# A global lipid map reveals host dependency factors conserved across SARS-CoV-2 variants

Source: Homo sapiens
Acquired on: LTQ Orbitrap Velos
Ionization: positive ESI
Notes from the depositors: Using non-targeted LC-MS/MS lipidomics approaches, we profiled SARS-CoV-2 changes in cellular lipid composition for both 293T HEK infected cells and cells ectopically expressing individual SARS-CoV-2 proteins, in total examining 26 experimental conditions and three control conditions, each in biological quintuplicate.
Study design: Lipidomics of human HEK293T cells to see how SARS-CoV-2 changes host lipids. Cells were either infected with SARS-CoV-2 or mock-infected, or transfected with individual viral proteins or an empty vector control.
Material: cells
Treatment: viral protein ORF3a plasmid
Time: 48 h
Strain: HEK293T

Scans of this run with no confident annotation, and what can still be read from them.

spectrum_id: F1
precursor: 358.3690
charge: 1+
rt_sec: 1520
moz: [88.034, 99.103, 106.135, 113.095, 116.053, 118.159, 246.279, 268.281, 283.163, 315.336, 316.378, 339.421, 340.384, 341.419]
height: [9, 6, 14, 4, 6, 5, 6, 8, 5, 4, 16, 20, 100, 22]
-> Best ion formula, uncertain: C22H48NO2+. Much of the strong signal is not assigned to this ion.

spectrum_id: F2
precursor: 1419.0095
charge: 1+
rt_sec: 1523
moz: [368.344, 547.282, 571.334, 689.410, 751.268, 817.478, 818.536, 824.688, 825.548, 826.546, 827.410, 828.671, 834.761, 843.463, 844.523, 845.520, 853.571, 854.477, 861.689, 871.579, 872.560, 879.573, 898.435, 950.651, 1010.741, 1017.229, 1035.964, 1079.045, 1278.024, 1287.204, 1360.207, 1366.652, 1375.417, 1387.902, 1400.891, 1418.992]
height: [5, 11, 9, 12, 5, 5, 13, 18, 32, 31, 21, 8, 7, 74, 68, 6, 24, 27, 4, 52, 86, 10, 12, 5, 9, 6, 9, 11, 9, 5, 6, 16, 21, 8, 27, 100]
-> Best ion formula, uncertain: C77H146NO17P2+. A better scan would help confirm this. Much of the strong signal is not assigned to this ion.

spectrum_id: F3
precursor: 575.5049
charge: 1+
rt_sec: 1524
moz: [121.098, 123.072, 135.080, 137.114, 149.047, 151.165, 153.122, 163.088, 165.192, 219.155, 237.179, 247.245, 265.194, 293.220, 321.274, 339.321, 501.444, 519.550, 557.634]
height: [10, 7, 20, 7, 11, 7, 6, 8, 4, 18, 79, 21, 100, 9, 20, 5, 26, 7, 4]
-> Best ion formula, uncertain: C37H67O4+. Much of the strong signal is not assigned to this ion.

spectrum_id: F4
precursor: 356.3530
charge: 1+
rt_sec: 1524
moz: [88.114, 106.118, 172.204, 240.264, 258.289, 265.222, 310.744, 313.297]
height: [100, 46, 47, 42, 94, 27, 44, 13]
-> Ion formula C22H46NO2+; adduct and structure open. Much of the strong signal is not assigned to this ion.

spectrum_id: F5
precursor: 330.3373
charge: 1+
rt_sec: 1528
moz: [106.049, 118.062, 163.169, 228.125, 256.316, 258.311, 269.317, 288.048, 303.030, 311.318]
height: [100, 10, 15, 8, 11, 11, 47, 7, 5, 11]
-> Best ion formula, uncertain: C20H44NO2+. Much of the strong signal is not assigned to this ion.

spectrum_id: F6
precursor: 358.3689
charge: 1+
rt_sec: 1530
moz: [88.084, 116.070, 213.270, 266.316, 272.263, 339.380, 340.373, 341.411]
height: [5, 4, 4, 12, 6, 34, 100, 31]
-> Best ion formula, uncertain: C22H48NO2+.

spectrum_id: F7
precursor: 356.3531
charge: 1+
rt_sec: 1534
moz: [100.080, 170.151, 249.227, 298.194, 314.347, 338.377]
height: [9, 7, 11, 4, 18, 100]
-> Ion formula C22H46NO2+; adduct and structure open. Much of the strong signal is not assigned to this ion.

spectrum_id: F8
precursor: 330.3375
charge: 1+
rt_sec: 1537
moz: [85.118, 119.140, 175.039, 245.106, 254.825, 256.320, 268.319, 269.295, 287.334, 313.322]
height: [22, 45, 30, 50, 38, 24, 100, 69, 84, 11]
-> Best ion formula, uncertain: C20H44NO2+. Much of the strong signal is not assigned to this ion.

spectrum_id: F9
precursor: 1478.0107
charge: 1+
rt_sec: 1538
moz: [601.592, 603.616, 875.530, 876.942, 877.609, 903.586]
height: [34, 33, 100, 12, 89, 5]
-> Best ion formula, uncertain: C81H148NaO17P2+. A better scan would help confirm this. Much of the strong signal is not assigned to this ion.

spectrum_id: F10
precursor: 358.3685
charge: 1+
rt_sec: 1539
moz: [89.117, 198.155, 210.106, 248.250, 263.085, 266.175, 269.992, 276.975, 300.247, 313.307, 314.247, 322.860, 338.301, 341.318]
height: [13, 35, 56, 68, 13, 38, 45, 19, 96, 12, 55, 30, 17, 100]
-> Best ion formula, uncertain: C22H48NO2+.

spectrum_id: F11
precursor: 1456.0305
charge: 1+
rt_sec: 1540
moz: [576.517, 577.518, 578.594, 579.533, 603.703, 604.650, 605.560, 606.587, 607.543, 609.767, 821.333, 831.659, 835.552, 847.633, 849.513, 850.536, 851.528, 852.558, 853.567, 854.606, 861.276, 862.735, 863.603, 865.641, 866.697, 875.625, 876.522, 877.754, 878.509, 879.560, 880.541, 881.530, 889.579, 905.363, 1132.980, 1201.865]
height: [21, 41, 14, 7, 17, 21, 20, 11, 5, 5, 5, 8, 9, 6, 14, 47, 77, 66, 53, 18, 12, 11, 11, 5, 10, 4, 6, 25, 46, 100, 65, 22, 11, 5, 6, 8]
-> Best ion formula, uncertain: C81H149O17P2+. This ion alone may not settle the call. Much of the strong signal is not assigned to this ion.

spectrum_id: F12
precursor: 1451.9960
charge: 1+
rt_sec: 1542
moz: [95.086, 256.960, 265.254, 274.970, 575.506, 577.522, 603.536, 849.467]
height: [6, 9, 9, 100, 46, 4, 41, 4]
ann: ["C7H11+", "C3H8NaO8P2+", "C18H33O+", "C3H10NaO9P2+", null, null, null, null]
-> Likely formula C79H146O17P2 ([M+Na]+, ion C79H146NaO17P2+). (p = 0.79)

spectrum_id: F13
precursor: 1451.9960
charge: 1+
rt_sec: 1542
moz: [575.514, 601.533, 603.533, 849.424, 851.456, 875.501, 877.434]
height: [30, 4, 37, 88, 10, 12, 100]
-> Best ion formula, uncertain: C79H146NaO17P2+. A better scan would help confirm this. Much of the strong signal is not assigned to this ion.

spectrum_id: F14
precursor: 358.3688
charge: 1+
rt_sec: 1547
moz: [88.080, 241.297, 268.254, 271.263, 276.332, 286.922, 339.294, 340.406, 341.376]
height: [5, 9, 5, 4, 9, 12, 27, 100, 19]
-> Ion formula C22H48NO2+; adduct and structure open.

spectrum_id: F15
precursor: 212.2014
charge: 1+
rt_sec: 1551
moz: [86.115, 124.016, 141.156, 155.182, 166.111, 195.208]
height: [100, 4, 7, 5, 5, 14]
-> Ion formula C13H26NO+; adduct and structure open. A better scan would help confirm this. Much of the strong signal is not assigned to this ion.

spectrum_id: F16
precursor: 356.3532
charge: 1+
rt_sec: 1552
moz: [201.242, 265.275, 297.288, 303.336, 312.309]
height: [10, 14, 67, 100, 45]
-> Ion formula C22H46NO2+; adduct and structure open. Much of the strong signal is not assigned to this ion.
